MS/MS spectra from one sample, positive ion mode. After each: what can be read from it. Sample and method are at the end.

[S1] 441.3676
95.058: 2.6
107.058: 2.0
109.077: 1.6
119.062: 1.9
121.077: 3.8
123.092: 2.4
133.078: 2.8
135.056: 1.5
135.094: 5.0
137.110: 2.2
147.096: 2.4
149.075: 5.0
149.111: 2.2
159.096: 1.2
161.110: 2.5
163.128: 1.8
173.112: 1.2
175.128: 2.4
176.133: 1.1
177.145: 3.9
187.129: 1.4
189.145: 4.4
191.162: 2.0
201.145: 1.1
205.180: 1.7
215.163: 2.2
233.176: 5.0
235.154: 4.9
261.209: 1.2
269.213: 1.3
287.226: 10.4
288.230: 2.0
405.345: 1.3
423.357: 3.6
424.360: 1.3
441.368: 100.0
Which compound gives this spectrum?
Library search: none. No confident formula. Neutral losses: 2 H2O to 405.345. Low-mass fragments fit 123.092 C7H11N2+, 109.077 C6H9N2+. Elutes at 460 s.

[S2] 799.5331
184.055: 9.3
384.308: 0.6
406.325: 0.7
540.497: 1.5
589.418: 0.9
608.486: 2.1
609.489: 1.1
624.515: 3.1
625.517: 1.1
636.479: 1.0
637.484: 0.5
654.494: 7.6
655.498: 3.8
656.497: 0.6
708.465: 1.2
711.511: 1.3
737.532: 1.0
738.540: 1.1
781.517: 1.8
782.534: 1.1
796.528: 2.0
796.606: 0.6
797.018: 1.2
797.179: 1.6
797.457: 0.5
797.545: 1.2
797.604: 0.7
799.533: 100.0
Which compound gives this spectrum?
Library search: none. No confident formula. Neutral losses: H2O to 781.517, C3H9NO2 to 708.465. Elutes at 463 s.

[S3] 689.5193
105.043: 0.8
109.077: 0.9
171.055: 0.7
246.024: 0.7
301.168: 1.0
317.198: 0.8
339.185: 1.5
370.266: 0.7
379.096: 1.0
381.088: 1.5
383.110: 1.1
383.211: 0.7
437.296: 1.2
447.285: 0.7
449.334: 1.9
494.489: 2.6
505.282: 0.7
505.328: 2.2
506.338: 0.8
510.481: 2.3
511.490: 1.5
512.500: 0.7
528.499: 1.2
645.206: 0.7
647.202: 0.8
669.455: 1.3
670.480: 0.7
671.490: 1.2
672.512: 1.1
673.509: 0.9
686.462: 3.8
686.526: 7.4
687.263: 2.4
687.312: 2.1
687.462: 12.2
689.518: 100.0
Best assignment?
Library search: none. No confident formula. Low-mass fragments fit 109.077 C6H9N2+. Elutes at 489 s.

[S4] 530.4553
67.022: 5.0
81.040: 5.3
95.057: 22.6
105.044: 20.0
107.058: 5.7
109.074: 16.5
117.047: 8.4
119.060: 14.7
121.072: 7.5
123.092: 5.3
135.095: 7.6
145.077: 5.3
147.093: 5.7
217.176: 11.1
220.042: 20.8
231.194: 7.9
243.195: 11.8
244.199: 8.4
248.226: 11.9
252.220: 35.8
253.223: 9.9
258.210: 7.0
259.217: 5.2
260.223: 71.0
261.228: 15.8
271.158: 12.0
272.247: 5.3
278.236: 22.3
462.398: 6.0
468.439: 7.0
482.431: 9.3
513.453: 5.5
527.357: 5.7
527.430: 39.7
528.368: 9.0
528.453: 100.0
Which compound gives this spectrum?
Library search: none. No confident formula. Low-mass fragments fit 123.092 C7H11N2+, 119.060 C7H7N2+. Elutes at 510 s.

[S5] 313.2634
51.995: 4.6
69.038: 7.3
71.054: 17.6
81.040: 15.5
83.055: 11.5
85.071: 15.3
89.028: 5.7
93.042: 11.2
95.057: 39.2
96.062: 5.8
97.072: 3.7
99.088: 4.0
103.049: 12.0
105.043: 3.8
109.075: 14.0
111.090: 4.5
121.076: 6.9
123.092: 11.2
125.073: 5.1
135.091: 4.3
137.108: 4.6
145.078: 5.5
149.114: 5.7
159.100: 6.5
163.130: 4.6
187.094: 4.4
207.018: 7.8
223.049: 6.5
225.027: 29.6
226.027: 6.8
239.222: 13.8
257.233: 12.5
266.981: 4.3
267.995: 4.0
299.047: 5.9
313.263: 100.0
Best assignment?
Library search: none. No confident formula. Low-mass fragments fit 137.108 C8H13N2+, 123.092 C7H11N2+, 103.049 C3H7N2O2+. Elutes at 525 s.

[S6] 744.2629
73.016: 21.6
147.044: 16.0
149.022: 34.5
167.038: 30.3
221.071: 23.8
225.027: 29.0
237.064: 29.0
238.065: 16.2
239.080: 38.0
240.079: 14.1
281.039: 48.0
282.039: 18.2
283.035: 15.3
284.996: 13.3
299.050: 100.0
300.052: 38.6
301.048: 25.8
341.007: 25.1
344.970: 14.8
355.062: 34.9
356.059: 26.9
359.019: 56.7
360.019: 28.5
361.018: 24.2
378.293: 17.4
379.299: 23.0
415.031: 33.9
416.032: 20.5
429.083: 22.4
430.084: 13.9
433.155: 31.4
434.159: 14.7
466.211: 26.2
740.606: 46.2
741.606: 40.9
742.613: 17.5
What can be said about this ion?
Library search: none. Tentative formulas, best first: C29H46NO21+ (89% of fragment height). Elutes at 553 s.

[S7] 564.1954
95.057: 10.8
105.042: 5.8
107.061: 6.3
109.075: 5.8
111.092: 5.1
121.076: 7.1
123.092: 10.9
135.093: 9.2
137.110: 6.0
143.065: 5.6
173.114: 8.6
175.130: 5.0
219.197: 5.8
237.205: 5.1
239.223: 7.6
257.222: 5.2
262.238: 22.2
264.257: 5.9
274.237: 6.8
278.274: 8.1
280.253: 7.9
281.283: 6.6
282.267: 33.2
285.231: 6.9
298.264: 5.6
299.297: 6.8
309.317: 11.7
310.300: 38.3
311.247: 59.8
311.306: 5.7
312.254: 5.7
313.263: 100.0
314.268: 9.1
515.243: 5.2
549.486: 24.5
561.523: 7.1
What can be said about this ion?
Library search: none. No confident formula. Low-mass fragments fit 123.092 C7H11N2+, 111.092 C6H11N2+. Elutes at 568 s.

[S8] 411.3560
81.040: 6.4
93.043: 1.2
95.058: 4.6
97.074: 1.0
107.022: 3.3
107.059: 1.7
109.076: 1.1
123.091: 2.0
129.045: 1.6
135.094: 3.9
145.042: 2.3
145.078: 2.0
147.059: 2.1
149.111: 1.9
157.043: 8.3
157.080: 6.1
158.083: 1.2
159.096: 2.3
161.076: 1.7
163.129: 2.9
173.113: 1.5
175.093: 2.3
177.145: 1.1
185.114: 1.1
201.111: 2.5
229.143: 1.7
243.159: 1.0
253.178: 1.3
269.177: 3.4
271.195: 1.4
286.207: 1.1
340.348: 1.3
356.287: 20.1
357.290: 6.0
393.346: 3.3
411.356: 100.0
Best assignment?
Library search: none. No confident formula. Low-mass fragments fit 123.091 C7H11N2+, 109.076 C6H9N2+. Elutes at 572 s.

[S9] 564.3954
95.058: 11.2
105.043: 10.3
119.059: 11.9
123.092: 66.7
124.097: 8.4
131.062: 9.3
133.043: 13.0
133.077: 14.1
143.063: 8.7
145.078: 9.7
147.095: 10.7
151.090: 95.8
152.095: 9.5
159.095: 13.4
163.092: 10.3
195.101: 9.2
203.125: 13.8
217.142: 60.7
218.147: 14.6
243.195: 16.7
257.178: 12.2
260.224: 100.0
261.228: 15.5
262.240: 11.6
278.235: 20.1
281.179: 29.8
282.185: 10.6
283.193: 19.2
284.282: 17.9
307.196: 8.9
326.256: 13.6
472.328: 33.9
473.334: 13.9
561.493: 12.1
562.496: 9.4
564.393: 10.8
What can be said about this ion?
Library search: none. No confident formula. Low-mass fragments fit 123.092 C7H11N2+. Elutes at 573 s.

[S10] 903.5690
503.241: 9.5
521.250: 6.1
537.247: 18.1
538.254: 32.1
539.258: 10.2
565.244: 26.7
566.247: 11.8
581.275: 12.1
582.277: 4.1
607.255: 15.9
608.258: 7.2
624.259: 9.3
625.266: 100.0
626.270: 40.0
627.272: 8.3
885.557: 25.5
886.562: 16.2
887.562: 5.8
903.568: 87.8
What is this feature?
Ion formula probably C55H75N4O7+. The call may need more than this one scan. Elutes at 581 s.
Possible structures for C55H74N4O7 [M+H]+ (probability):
  C=Cc1c(C)c2cc3nc(c4c5nc(cc6[nH]c(cc1[nH]2)c(C)c6CC)C(C)=C5C(=O)OC4(O)C(=O)OC)C(CCC(=O)OCC=C(C)CCCC(C)CCCC(C)CCCC(C)C)C3C: 10%
  not listed: 90%
Annotated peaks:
  537.247 C32H33N4O4+
  565.244 C33H33N4O5+
  581.275 C34H37N4O5+
  607.255 C35H35N4O6+
  625.266 C35H37N4O7+
  885.557 C55H73N4O6+
  903.568 C55H75N4O7+ precursor

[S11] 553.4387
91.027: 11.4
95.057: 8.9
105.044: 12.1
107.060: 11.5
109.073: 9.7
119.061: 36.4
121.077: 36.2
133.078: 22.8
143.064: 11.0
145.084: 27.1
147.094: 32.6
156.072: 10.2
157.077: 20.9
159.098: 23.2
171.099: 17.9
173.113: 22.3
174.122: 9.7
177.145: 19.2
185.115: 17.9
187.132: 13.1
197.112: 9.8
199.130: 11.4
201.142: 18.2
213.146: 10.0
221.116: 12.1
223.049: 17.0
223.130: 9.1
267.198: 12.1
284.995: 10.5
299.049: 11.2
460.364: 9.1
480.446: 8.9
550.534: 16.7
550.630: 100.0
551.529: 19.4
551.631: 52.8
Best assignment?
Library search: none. No confident formula. Low-mass fragments fit 174.122 C7H16N3O2+, 107.060 C6H7N2+. Elutes at 689 s.

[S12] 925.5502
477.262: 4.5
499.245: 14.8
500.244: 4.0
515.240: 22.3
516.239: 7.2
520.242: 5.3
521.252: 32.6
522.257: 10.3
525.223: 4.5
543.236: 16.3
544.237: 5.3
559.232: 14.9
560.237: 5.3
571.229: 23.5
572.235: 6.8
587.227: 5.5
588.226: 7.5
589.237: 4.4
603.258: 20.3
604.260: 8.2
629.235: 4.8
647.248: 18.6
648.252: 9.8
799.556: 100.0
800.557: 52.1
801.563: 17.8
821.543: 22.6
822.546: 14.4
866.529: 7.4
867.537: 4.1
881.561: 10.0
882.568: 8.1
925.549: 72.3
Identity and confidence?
[M+Na]+ of C55H74N4O7; probably C=Cc1c(C)c2cc3nc(c4c5nc(cc6[nH]c(cc1[nH]2)c(C)c6CC)C(C)=C5C(=O)OC4(O)C(=O)OC)C(CCC(=O)OCC=C(C)CCCC(C)CCCC(C)CCCC(C)C)C3C or a near isomer. Elutes at 712 s.
Possible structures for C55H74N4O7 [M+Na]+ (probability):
  C=Cc1c(C)c2cc3nc(c4c5nc(cc6[nH]c(cc1[nH]2)c(C)c6CC)C(C)=C5C(=O)OC4(O)C(=O)OC)C(CCC(=O)OCC=C(C)CCCC(C)CCCC(C)CCCC(C)C)C3C: 71%
  not listed: 29%
Annotated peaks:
  629.235 C35H34N4NaO6+
  799.556 C52H71N4O3+
  881.561 C54H74N4NaO5+
  925.549 C55H74N4NaO7+ precursor

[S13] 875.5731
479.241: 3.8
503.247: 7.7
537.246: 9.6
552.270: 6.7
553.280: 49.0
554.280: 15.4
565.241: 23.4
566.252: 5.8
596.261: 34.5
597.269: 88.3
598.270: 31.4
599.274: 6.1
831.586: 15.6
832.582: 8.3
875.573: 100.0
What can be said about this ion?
Ion formula probably C54H75N4O6+. Likely class: Tetrapyrroles and derivatives. Elutes at 717 s.
Annotated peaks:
  503.247 C32H31N4O2+
  537.246 C32H33N4O4+
  552.270 C35H38NO5+
  553.280 C33H37N4O4+
  565.241 C33H33N4O5+
  566.252 C35H36NO6+
  597.269 C34H37N4O6+
  875.573 C54H75N4O6+ precursor

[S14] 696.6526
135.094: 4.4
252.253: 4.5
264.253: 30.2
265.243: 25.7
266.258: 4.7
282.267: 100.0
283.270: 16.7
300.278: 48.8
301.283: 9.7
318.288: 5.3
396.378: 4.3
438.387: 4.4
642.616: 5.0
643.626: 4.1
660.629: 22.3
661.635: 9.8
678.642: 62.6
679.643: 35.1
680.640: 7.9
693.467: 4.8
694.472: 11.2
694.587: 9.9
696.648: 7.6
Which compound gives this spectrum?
Ion formula probably C43H86NO5+. Elutes at 728 s.

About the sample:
Organism or sample type: Rivulariaceae (cyanobacteria)
MS platform: maXis
Preparation in this study: Cyanobacteria extracts and SPE fractions; UltiMate 3000 UPLC, Kinetex 1.7 um C18 column (50x2.1 mm), maXis Impact HD Q-TOF, ESI.
Extract: crude extract
Method: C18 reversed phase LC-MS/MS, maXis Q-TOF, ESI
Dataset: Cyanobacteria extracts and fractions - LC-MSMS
